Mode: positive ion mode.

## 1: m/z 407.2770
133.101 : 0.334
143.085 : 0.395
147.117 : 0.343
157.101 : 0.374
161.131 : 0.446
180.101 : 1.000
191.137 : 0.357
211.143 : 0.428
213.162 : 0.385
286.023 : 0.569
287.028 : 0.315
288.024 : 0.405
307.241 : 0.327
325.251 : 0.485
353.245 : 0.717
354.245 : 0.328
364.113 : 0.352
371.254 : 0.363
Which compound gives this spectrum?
Neutral losses: 3 H2O to 353.245. Low-mass fragments fit 157.101 C12H13+, 147.117 C11H15+, 143.085 C11H11+, 133.101 C10H13+. Formula: undetermined. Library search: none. Retention time: 5.4 min.

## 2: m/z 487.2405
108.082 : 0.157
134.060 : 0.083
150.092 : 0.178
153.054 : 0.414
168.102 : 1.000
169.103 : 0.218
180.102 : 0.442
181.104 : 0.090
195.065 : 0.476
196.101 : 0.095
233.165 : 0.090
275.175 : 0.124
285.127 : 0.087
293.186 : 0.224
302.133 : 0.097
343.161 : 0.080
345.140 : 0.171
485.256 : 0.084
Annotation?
Low-mass fragments fit 150.092 C9H12NO+, 108.082 C7H10N+. Formula: undetermined. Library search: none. Retention time: 5.4 min.

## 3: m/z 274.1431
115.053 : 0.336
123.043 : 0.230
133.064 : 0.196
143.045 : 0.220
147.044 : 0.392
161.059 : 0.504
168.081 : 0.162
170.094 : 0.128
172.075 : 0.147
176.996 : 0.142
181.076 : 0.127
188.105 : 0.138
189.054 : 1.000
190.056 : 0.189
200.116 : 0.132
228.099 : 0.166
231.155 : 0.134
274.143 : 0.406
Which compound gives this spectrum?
Likely formula C16H19NO3 ([M+H]+, ion C16H20NO3+). Estimated probability 0.83. Retention time: 5.5 min.
Fragment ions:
m/z 274.143 C16H20NO3+ precursor
m/z 189.054 C11H9O3+
m/z 172.075 C11H10NO+
m/z 168.081 C12H10N+
m/z 161.059 C10H9O2+
m/z 147.044 C9H7O2+
m/z 133.064 C9H9O+
m/z 123.043 C7H7O2+
m/z 115.053 C9H7+
Structure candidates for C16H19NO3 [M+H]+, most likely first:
O=C(C=CC=Cc1ccc(O)c(O)c1)N1CCCCC1 (0.15)
something else (0.85)

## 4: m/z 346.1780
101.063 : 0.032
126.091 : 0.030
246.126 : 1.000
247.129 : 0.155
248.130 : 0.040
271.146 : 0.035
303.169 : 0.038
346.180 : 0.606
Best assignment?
Ion formula probably C23H24NO2+. A better scan would help confirm this. Estimated probability 0.75. Retention time: 5.5 min.
Fragment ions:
m/z 346.180 C23H24NO2+ precursor
m/z 246.126 C18H16N+

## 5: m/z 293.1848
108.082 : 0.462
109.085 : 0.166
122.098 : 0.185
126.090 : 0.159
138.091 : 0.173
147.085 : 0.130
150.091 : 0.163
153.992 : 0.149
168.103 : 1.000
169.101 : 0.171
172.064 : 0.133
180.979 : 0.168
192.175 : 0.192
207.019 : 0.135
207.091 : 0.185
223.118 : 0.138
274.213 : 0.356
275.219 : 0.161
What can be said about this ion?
Ion formula probably C16H25N2O3+. Possibly formed in the source. Retention time: 5.5 min.

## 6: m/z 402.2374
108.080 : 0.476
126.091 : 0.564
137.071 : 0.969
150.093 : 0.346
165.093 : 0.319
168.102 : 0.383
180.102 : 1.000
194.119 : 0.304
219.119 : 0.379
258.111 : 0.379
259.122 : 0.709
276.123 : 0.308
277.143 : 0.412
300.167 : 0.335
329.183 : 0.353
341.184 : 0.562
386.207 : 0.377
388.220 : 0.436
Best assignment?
Low-mass fragments fit 108.080 C7H10N+. Formula: undetermined. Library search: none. Retention time: 5.5 min.

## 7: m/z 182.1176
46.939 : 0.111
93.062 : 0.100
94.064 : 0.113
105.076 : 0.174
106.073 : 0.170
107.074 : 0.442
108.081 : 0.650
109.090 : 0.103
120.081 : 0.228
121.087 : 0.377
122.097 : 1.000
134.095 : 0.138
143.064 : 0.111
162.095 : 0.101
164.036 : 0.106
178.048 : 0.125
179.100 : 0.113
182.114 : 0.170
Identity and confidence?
Likely formula C10H15NO2 ([M+H]+, ion C10H16NO2+). Estimated probability 0.82. Retention time: 5.6 min.
Fragment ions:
m/z 122.097 C8H12N+
m/z 120.081 C8H10N+
m/z 108.081 C7H10N+
m/z 107.074 C7H9N+•
m/z 94.064 C6H8N+

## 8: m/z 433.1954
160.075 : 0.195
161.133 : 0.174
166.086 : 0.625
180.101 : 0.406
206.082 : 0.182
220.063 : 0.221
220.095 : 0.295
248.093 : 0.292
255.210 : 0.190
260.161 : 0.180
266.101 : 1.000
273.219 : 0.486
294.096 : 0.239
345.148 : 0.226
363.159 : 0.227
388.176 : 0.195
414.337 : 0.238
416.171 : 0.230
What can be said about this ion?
Neutral losses: NH3 to 416.171, CH3NO to 388.176. Low-mass fragments fit 161.133 C12H17+. Formula: undetermined. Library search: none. Retention time: 5.6 min.

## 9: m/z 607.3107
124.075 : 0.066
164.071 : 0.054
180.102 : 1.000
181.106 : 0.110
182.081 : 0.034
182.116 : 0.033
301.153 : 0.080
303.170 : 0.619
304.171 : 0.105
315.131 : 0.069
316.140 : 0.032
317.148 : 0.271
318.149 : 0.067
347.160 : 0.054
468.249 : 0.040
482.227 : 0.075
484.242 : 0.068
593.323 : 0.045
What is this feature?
Likely formula C33H42N4O7 ([M+H]+, ion C33H43N4O7+). Likely class: Tetrapyrroles and derivatives. Estimated probability 0.86. Retention time: 5.6 min.
Fragment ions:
m/z 484.242 C26H34N3O6+
m/z 482.227 C26H32N3O6+
m/z 347.160 C18H23N2O5+
m/z 317.148 C17H21N2O4+
m/z 303.170 C17H23N2O3+
m/z 301.153 C17H21N2O3+
m/z 180.102 C10H14NO2+
m/z 164.071 C9H10NO2+
m/z 124.075 C7H10NO+

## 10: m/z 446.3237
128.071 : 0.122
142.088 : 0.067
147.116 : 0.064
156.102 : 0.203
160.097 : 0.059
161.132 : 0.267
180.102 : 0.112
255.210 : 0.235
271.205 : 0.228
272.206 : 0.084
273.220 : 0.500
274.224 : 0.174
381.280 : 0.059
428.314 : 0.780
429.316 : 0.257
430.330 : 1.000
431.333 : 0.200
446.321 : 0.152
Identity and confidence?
The ion is C27H44NO4+. Estimated probability 1.00. Retention time: 5.6 min.
Fragment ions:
m/z 446.321 C27H44NO4+ precursor
m/z 428.314 C27H42NO3+
m/z 381.280 C26H37O2+
m/z 273.220 C19H29O+
m/z 271.205 C19H27O+
m/z 255.210 C19H27+
m/z 180.102 C10H14NO2+
m/z 161.132 C12H17+
m/z 160.097 C7H14NO3+
m/z 156.102 C8H14NO2+
m/z 147.116 C11H15+
m/z 128.071 C6H10NO2+

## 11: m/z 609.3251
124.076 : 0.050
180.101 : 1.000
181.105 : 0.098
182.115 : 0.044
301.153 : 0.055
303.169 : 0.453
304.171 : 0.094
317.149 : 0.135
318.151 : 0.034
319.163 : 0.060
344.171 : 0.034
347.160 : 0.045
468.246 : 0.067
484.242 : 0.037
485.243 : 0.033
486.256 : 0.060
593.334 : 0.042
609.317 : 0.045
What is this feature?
Likely formula C33H44N4O7 ([M+H]+, ion C33H45N4O7+). Estimated probability 0.84. Retention time: 5.7 min.
Fragment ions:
m/z 468.246 C26H34N3O5+
m/z 347.160 C18H23N2O5+
m/z 317.149 C17H21N2O4+
m/z 303.169 C17H23N2O3+
m/z 301.153 C17H21N2O3+
m/z 180.101 C10H14NO2+
m/z 124.076 C7H10NO+
Structure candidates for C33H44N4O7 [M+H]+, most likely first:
CCC1=C(C)C(Cc2[nH]c(Cc3[nH]c(CC4NC(=O)C(C)=C4CCO)c(C)c3CCC(=O)O)c(CCC(=O)O)c2C)NC1=O (0.30)
CC=C1C(=O)NC(Cc2[nH]c(Cc3[nH]c(=CC4NC(=O)C(C)C4CC)c(=CO)c3CCC(=O)O)c(CCC(=O)O)c2C)C1C (0.04)
CCC1C(=O)NC(Cc2[nH]c(Cc3[nH]c(C=C4NC(=O)C(C)C4CC)c(C)c3CCC(=O)O)c(CCC(=O)O)c2C)C1=CO (0.04)
something else (0.62)

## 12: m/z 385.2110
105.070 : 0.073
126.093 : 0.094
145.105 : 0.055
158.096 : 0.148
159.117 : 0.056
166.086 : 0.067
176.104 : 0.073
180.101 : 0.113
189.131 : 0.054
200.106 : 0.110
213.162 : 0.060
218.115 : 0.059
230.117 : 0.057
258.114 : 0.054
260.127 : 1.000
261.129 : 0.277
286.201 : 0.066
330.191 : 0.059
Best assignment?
Ion formula probably C22H29N2O4+. Estimated probability 0.71. Retention time: 5.7 min.
Fragment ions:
m/z 260.127 C15H18NO3+
m/z 230.117 C14H16NO2+
m/z 200.106 C13H14NO+
m/z 180.101 C10H14NO2+
m/z 166.086 C9H12NO2+
m/z 159.117 C12H15+
m/z 158.096 C11H12N+
m/z 105.070 C8H9+

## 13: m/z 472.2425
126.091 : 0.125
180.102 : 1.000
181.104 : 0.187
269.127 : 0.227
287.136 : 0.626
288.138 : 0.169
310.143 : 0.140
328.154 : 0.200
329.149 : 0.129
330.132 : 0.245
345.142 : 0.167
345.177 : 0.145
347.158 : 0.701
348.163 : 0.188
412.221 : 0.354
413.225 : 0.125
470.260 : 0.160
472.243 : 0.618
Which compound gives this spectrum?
Likely formula C25H33N3O6 ([M+H]+, ion C25H34N3O6+). A better scan would help confirm this. Estimated probability 0.85. Retention time: 5.7 min.
Fragment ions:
m/z 472.243 C25H34N3O6+ precursor
m/z 412.221 C23H30N3O4+
m/z 347.158 C18H23N2O5+
m/z 345.142 C18H21N2O5+
m/z 330.132 C18H20NO5+
m/z 329.149 C18H21N2O4+
m/z 328.154 C19H22NO4+
m/z 310.143 C19H20NO3+
m/z 287.136 C13H21NO6+•
m/z 269.127 C16H17N2O2+
m/z 180.102 C10H14NO2+
m/z 126.091 C7H12NO+

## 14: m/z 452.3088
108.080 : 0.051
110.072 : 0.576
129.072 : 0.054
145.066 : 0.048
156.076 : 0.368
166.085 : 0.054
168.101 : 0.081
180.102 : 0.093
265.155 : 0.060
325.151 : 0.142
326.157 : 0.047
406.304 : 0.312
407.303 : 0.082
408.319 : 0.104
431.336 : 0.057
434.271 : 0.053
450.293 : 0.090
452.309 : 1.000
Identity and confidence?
Likely formula C24H41N3O5 ([M+H]+, ion C24H42N3O5+). A better scan would help confirm this. Estimated probability 0.74. Retention time: 5.7 min.
Fragment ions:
m/z 452.309 C24H42N3O5+ precursor
m/z 406.304 C23H40N3O3+
m/z 265.155 C14H21N2O3+
m/z 180.102 C10H14NO2+
m/z 168.101 C9H14NO2+
m/z 166.085 C9H12NO2+
m/z 156.076 C6H10N3O2+
m/z 110.072 C5H8N3+
m/z 108.080 C7H10N+

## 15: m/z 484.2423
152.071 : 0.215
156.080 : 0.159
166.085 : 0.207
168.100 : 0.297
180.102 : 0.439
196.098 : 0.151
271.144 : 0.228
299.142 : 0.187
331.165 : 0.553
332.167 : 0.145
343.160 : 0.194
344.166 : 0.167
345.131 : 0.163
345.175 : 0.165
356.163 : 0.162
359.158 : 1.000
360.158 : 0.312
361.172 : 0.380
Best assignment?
Ion formula probably C26H34N3O6+. Possibly formed in the source. Estimated probability 0.68. Retention time: 5.7 min.
Fragment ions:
m/z 359.158 C19H23N2O5+
m/z 356.163 C24H22NO2+
m/z 344.166 C23H22NO2+
m/z 331.165 C18H23N2O4+
m/z 271.144 C16H19N2O2+
m/z 196.098 C13H12N2+•
m/z 180.102 C10H14NO2+
m/z 156.080 C11H10N+
m/z 152.071 C8H10NO2+

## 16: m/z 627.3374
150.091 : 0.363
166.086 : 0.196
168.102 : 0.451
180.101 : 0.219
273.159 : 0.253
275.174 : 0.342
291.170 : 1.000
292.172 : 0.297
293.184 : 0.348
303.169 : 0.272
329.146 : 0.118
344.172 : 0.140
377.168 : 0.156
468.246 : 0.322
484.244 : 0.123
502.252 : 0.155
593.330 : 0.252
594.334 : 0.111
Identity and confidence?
Likely formula C33H46N4O8 ([M+H]+, ion C33H47N4O8+). Likely class: Tetrapyrroles and derivatives. Estimated probability 0.90. Retention time: 5.8 min.
Fragment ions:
m/z 502.252 C26H36N3O7+
m/z 484.244 C26H34N3O6+
m/z 344.172 C16H26NO7+
m/z 329.146 C13H21N4O6+
m/z 303.169 C17H23N2O3+
m/z 293.184 C16H25N2O3+
m/z 291.170 C16H23N2O3+
m/z 275.174 C16H23N2O2+
m/z 273.159 C16H21N2O2+
m/z 180.101 C10H14NO2+
m/z 168.102 C9H14NO2+
m/z 166.086 C9H12NO2+
m/z 150.091 C9H12NO+

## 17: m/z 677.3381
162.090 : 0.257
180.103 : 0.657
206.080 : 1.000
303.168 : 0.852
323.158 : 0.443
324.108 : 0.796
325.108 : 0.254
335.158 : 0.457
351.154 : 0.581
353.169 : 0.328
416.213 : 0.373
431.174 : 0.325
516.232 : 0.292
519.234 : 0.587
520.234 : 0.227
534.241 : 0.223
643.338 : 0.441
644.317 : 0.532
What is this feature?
Candidate ion formulas, none certain: C33H49N4O11+ (score 0.14, explains 95%). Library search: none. Retention time: 5.8 min.

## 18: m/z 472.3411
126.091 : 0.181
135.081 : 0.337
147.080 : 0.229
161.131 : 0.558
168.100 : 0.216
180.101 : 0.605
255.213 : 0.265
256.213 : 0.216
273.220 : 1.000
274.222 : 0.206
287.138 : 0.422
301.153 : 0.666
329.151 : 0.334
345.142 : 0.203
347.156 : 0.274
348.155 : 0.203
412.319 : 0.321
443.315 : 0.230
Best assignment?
The ion is C29H46NO4+. Retention time: 5.8 min.

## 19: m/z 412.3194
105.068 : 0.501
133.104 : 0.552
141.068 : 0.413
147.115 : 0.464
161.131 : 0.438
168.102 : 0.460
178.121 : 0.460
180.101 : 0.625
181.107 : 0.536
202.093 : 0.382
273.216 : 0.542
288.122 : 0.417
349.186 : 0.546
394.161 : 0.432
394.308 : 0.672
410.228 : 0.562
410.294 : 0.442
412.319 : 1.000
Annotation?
Ion formula probably C27H42NO2+. Much of the strong signal is not assigned to this ion. Retention time: 5.8 min.

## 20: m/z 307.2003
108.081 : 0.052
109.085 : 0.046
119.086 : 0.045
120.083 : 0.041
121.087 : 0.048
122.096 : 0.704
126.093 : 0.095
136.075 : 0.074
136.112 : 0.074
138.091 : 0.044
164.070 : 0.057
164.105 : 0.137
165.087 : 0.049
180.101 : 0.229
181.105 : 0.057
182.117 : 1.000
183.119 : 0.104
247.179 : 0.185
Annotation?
Ion formula probably C17H27N2O3+. Estimated probability 0.51. Retention time: 5.8 min.
Fragment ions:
m/z 247.179 C15H23N2O+
m/z 182.117 C10H16NO2+
m/z 180.101 C10H14NO2+
m/z 164.070 C9H10NO2+
m/z 138.091 C8H12NO+
m/z 136.112 C9H14N+
m/z 136.075 C8H10NO+
m/z 122.096 C8H12N+
m/z 121.087 C5H13O3+
m/z 119.086 C9H11+
m/z 108.081 C7H10N+

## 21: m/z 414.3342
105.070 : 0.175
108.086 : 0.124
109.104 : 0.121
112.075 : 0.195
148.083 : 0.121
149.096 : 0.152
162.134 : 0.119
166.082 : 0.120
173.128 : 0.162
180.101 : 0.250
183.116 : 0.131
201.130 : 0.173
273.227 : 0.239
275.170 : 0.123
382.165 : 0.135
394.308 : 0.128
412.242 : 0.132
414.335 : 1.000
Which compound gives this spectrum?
Ion formula probably C27H44NO2+. A better scan would help confirm this. Much of the strong signal is not assigned to this ion. Retention time: 5.8 min.

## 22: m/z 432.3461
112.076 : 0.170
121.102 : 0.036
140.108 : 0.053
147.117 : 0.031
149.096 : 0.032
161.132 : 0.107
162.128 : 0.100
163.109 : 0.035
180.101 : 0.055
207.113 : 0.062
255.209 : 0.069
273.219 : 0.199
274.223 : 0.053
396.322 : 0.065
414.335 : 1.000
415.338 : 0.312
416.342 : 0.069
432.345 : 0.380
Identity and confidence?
[M+H]+ of C27H45NO3; a weak lead is CC1CNC2C(C)C3C(CC4C5CCC6CC(O)CCC6(C)C5CCC43C)OC2(O)C1 or something close to it. Estimated probability 0.50. Retention time: 5.9 min.
Fragment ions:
m/z 432.345 C27H46NO3+ precursor
m/z 414.335 C27H44NO2+
m/z 273.219 C19H29O+
m/z 180.101 C10H14NO2+
m/z 162.128 C11H16N+
m/z 161.132 C12H17+
m/z 112.076 C6H10NO+
Structure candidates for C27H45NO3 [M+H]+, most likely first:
CC1CNC2C(C)C3C(CC4C5CCC6CC(O)CCC6(C)C5CCC43C)OC2(O)C1 (0.32)
CC1CNC2(CC1O)OC1CC3C4CCC5CC(O)CCC5(C)C4CCC3(C)C1C2C (0.06)
Peimine, CC1CCC2N(C1)CC1C3CC4C(CC(O)C5CC(O)CCC54C)C3CCC1C2(C)O (0.03)
something else (0.59)

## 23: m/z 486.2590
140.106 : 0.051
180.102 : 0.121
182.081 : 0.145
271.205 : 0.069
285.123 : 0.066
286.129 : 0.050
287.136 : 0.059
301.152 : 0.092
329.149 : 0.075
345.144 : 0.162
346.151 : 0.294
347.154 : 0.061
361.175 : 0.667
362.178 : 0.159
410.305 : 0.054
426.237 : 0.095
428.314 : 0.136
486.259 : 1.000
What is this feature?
Likely formula C26H35N3O6 ([M+H]+, ion C26H36N3O6+). Estimated probability 0.75. Retention time: 5.9 min.
Fragment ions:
m/z 486.259 C26H36N3O6+ precursor
m/z 426.237 C24H32N3O4+
m/z 361.175 C19H25N2O5+
m/z 346.151 C18H22N2O5+•
m/z 345.144 C18H21N2O5+
m/z 329.149 C18H21N2O4+
m/z 286.129 C13H20NO6+
m/z 285.123 C16H17N2O3+
m/z 271.205 C19H27O+
m/z 182.081 C9H12NO3+
m/z 180.102 C10H14NO2+
m/z 140.106 C8H14NO+

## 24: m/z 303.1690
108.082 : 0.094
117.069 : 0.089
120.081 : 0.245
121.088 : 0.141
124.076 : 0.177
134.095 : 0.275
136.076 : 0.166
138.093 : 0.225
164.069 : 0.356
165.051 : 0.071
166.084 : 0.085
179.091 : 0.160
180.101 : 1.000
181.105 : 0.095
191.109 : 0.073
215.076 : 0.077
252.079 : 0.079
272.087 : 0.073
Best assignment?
Likely formula C17H22N2O3 ([M+H]+, ion C17H23N2O3+). A better scan would help confirm this. Estimated probability 0.74. Retention time: 5.9 min.
Fragment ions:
m/z 180.101 C10H14NO2+
m/z 136.076 C8H10NO+
m/z 124.076 C7H10NO+
m/z 121.088 C8H11N+•
m/z 120.081 C8H10N+

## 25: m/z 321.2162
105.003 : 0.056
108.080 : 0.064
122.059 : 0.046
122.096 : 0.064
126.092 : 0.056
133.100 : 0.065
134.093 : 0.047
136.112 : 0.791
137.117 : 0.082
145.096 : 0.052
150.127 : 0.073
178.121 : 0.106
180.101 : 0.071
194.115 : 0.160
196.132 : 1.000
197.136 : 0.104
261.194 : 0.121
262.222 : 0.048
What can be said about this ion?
Ion formula probably C18H29N2O3+. Estimated probability 0.66. Retention time: 5.9 min.
Fragment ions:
m/z 196.132 C11H18NO2+
m/z 180.101 C10H14NO2+
m/z 150.127 C10H16N+
m/z 145.096 C6H13N2O2+
m/z 136.112 C9H14N+
m/z 133.100 C10H13+
m/z 126.092 C7H12NO+
m/z 122.096 C8H12N+
m/z 122.059 C7H8NO+
m/z 108.080 C7H10N+

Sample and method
Species: Homo sapiens
Mass spectrometer: maXis
Run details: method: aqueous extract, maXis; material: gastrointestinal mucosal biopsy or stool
Dataset: Human dataset
